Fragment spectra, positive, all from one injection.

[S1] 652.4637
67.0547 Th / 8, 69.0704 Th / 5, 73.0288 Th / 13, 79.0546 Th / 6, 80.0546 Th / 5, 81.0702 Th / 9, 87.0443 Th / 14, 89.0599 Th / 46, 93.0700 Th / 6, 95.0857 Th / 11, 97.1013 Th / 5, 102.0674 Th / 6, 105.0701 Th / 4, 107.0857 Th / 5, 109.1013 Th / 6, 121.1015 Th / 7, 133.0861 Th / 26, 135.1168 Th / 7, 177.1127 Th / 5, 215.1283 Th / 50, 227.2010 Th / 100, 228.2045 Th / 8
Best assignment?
Fragment formulas: 227.2010 C14H27O2+, 215.1283 C11H19O4+, 89.0599 C4H9O2+. Likely formula C33H62O11 ([M+NH4]+, ion C33H66NO11+). Class: Fatty Acyls. RT = 7.6 min.
Candidates for C33H62O11 [M+NH4]+, with the chance of each: 0.14 CCCCCCCCCCCC(=O)OCCOCCOCCOCCOCCOCCOC(=O)CCCCCCCC(=O)O (in silico); 0.86 other

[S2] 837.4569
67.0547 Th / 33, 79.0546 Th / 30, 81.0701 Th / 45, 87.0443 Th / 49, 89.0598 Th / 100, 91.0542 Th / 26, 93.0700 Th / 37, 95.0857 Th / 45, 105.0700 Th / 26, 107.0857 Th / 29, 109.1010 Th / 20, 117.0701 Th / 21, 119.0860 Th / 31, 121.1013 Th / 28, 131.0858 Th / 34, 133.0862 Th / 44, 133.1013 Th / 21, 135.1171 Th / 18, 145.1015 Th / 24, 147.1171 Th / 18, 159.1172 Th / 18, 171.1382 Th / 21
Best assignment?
Low-mass fragments fit 119.0860 C9H11+, 95.0857 C7H11+, 93.0700 C7H9+, 89.0598 C4H9O2+, 87.0443 C4H7O2+, 81.0701 C6H9+, 79.0546 C6H7+, 67.0547 C5H7+. Commonly read as 89.0598 (polyethylene glycol unit), though other structures fit. Formula: undetermined. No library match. RT = 7.7 min

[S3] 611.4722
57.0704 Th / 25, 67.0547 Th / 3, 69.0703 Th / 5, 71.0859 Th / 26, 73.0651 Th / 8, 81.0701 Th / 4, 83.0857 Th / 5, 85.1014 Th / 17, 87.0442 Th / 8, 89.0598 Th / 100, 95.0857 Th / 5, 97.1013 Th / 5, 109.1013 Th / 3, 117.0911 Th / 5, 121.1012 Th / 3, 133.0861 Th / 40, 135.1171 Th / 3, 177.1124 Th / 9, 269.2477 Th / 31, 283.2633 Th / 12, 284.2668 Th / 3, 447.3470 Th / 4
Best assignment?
Peaks explained: 283.2633 C18H35O2+, 269.2477 C17H33O2+, 89.0598 C4H9O2+, 85.1014 C6H13+, 71.0859 C5H11+, 57.0704 C4H9+. Tentatively CCCCCCCCCCCCCCOCCOCCOCCOCCOCCOCCOCCOCCOCCO or a related isomer (C32H66O10, [M+H]+). Class: Organooxygen compounds. RT = 7.8 min.
Candidates for C32H66O10 [M+H]+, with the chance of each: 0.53 CCCCCCCCCCCCCCOCCOCCOCCOCCOCCOCCOCCOCCOCCO; 0.47 other

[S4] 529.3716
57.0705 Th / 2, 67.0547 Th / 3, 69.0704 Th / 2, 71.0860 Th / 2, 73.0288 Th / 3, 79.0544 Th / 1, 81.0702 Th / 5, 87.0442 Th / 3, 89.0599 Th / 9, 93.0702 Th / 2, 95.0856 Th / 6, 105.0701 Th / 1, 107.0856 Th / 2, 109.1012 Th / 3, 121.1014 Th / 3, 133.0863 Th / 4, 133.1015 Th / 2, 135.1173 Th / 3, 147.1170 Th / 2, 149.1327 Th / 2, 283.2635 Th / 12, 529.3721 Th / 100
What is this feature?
Low-mass fragments fit 135.1173 C10H15+, 121.1014 C9H13+, 109.1012 C8H13+, 95.0856 C7H11+, 89.0599 C4H9O2+, 87.0442 C4H7O2+, 81.0702 C6H9+, 67.0547 C5H7+. Commonly read as 89.0599 (polyethylene glycol unit), though other structures fit. Formula: undetermined. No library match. RT = 7.9 min

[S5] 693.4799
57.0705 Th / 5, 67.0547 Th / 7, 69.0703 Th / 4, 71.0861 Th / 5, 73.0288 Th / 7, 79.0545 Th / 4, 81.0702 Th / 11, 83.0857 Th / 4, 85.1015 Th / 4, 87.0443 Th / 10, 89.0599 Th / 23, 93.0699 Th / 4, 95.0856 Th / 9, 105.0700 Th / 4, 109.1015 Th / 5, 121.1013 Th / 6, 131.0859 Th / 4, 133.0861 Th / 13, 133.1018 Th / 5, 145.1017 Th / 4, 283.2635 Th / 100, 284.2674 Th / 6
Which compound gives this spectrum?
Low-mass fragments fit 121.1013 C9H13+, 109.1015 C8H13+, 95.0856 C7H11+, 89.0599 C4H9O2+, 87.0443 C4H7O2+, 81.0702 C6H9+, 73.0288 C3H5O2+, 67.0547 C5H7+. Commonly read as 89.0599 (polyethylene glycol unit), though other structures fit. Candidate ion formulas, none certain: C36H69O12+ (92% of fragment height); C37H65N4O8+ (92% of fragment height). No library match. RT = 8.1 min

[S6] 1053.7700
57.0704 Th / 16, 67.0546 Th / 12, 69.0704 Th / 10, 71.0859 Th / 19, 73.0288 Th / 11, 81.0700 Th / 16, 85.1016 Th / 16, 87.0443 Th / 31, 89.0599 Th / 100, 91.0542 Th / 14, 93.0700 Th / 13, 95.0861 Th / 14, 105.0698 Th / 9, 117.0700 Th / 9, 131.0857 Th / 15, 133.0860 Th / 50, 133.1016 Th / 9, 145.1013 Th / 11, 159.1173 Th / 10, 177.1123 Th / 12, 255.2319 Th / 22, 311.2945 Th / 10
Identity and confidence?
Tentatively CCCCCCCCCCCCCCCCOCCOCCOCCOCCOCCOCCOCCOCCOCCOCCOCCOCCOCCOCCOCCOCCOCCOCCO or a related isomer (C52H106O19, [M+NH4]+). Class: Organooxygen compounds. The selected precursor is its M+1 isotope peak. RT = 8.3 min

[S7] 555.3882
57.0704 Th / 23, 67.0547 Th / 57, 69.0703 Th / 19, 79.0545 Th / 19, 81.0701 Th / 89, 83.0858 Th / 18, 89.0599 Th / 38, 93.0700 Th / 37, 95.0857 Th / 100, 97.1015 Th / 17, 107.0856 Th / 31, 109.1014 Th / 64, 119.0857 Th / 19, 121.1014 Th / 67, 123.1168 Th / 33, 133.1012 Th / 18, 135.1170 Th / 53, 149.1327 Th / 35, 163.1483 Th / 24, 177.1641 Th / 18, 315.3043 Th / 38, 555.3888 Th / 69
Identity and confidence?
Tentative composition C29H56NaO8+. This ion alone may not settle the call. RT = 8.3 min

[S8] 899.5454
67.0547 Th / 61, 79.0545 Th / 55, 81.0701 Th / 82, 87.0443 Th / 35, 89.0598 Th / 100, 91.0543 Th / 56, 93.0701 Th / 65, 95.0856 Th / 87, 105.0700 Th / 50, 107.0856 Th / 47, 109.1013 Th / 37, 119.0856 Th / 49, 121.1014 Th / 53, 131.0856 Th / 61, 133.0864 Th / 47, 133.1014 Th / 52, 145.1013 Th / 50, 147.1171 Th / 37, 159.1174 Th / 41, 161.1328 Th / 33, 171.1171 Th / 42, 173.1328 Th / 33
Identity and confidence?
Low-mass fragments fit 121.1014 C9H13+, 95.0856 C7H11+, 93.0701 C7H9+, 91.0543 C7H7+, 89.0598 C4H9O2+, 81.0701 C6H9+, 79.0545 C6H7+, 67.0547 C5H7+. Commonly read as 91.0543 (benzyl or tropylium), 89.0598 (polyethylene glycol unit), though other structures fit. Formula: undetermined. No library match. RT = 8.3 min

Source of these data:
Instrument: Q Exactive
Run type: blank
Method: C18 RP-UHPLC Q Exactive positive
Study: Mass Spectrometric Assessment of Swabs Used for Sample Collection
